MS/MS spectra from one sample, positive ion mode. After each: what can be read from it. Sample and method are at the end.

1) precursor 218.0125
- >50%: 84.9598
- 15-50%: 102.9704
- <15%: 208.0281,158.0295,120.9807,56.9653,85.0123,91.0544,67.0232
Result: Reads as inorganic or metal-containing ion. (p = 0.80). Observed at 2.3 min.

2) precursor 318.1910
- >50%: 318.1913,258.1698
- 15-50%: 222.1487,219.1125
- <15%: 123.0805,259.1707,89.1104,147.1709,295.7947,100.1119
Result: Ion C15H28NO6+, likely [M+H]+ of C15H27NO6; structure open. Class: Carboxylic acids and derivatives. A better scan would help confirm this. (p = 0.82). Observed at 2.2 min.
Assigned peaks: 100.1119: C6H14N+; 123.0805: C8H11O+; 222.1487: C13H20NO2+ (C2H8O4 lost); 258.1698: C13H24NO4+ (C2H4O2 lost); 318.1913: precursor

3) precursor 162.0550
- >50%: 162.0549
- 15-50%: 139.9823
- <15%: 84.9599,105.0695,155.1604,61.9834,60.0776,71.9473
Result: Ion formula probably C9H8NO2+. A better scan would help confirm this. Observed at 2.1 min.

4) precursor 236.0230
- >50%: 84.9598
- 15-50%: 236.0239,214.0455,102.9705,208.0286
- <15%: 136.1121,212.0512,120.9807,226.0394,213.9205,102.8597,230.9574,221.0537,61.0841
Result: Reads as calcium adduct ion (CaC9H10NO4+). (p = 0.57). Observed at 2.3 min.

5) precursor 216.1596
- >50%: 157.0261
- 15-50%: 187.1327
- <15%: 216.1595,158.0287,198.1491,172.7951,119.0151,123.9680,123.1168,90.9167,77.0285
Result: The ion is C11H22NO3+. A better scan would help confirm this. Much of the strong signal is not assigned to this ion. Observed at 2.3 min.

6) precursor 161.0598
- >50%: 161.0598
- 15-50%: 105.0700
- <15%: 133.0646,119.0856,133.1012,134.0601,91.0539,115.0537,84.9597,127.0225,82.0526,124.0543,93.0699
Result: The ion is C10H9O2+. Observed at 2.3 min.

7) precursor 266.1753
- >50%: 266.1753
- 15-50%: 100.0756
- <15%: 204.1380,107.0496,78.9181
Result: Ion C15H24NO3+, likely [M+H]+ of C15H23NO3; structure open. (p = 0.89). Observed at 2.5 min.
Assigned peaks: 100.0756: C5H10NO+; 107.0496: C7H7O+; 204.1380: C13H18NO+ (C2H6O2 lost); 266.1753: precursor

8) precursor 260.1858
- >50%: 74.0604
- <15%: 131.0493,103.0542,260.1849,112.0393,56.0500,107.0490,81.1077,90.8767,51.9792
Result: Ion formula probably C13H26NO4+. (p = 0.86). Observed at 2.4 min.
Assigned peaks: 56.0500: C3H6N+; 74.0604: C3H8NO+; 103.0542: C8H7+; 107.0490: C7H7O+; 112.0393: C5H6NO2+; 131.0493: C9H7O+; 260.1849: precursor

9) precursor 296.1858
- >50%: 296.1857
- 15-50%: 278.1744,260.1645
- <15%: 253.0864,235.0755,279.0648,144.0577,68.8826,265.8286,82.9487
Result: Ion C16H26NO4+, likely [M+H]+ of C16H25NO4; structure open. (p = 0.72). Observed at 2.5 min.
Candidates for C16H25NO4 [M+H]+, with the chance of each: Serratanidine, CC1(O)CC(O)C23CCCN4CCCC42C(=O)CC3C1O, p=28%; CC1CC(=O)C23CCCN4CCCC2(O)C4(O)CC3C1O, p=11%; Lycoposerramine F, CC1CC2CC(=O)C3(O)CCC[N+]4([O-])CCCC2(O)C34C1, p=7%; CC1CC23N4CCCC2(O)C(=O)CC(C1O)C3(O)CCC4, p=5%; something else, p=49%
Assigned peaks: 144.0577: C10H8O+•; 260.1645: C16H22NO2+ (2 H2O lost); 278.1744: C16H24NO3+ (H2O lost); 296.1857: precursor

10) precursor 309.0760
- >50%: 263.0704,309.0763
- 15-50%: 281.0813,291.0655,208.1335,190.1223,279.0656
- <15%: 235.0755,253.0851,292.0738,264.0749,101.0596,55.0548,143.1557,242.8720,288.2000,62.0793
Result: Ion C18H13O5+, likely [M+H]+ of C18H12O5; structure open. (p = 0.76). Observed at 2.6 min.
Candidates for C18H12O5 [M+H]+, with the chance of each: 4,9,11-trihydroxy-2-methyl-11H-benzo[b]fluorene-5,10-dione, Cc1cc(O)c2c(c1)C(O)C1=C2C(=O)c2cccc(O)c2C1=O, p=6%; Lagumycin B, Cc1cc(O)c2c(c1)COC1=C2C(=O)c2cccc(O)c2C1=O, p=5%; something else, p=89%
Assigned peaks: 235.0755: C16H11O2+ (C2H2O3 lost); 253.0851: C16H13O3+ (C2O2 lost); 263.0704: C17H11O3+ (CH2O2 lost); 279.0656: C17H11O4+ (CH2O lost); 281.0813: C17H13O4+ (CO lost); 291.0655: C18H11O4+ (H2O lost); 309.0763: precursor

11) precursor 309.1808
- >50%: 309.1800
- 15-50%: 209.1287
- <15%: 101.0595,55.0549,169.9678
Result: Ion C16H25N2O4+, likely [M+H]+ of C16H24N2O4; structure open. (p = 0.89). Observed at 2.3 min.
Assigned peaks: 55.0549: C4H7+; 101.0595: C5H9O2+; 209.1287: C11H17N2O2+; 309.1800: precursor

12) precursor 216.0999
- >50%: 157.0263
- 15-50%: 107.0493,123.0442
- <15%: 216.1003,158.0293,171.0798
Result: Ion C11H15NNaO2+, likely [M+Na]+ of C11H15NO2; structure open. A better scan would help confirm this. (p = 0.75). Observed at 2.5 min.
Assigned peaks: 107.0493: C7H7O+; 123.0442: C7H7O2+ (C4H8NNa lost); 157.0263: C8H6NaO2+ (C3H9N lost); 216.1003: precursor

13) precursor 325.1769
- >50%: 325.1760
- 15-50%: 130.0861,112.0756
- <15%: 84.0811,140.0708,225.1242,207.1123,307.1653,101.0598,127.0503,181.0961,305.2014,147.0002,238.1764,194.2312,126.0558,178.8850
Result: Ion formula probably C16H25N2O5+. (p = 0.63). Observed at 2.4 min.
Assigned peaks: 84.0811: C5H10N+; 101.0598: C5H9O2+; 112.0756: C6H10NO+; 126.0558: C6H8NO2+; 127.0503: C5H7N2O2+; 130.0861: C6H12NO2+; 140.0708: C7H10NO2+; 207.1123: C11H15N2O2+; 225.1242: C11H17N2O3+; 307.1653: C16H23N2O4+ (H2O lost); 325.1760: precursor

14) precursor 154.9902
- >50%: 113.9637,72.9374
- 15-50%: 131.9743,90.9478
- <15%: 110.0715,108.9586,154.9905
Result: Reads as inorganic or metal-containing ion. (p = 0.80). Observed at 2.4 min.

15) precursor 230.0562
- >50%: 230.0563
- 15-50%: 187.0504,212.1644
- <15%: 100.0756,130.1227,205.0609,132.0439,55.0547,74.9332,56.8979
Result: Ion formula probably C11H8N3O3+. A better scan would help confirm this. Observed at 2.5 min.

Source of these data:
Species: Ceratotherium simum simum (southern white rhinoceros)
Acquired on: Q Exactive
Health: healthy
Material: feces
Method: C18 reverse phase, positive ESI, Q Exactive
Setting: zoo
Sex: female
Latitude and longitude as deposited: 32.88 N, 117.23 W
Extract: methanol-water (1:1)
Project: SD Zoo - Rhino fecal samples 2019
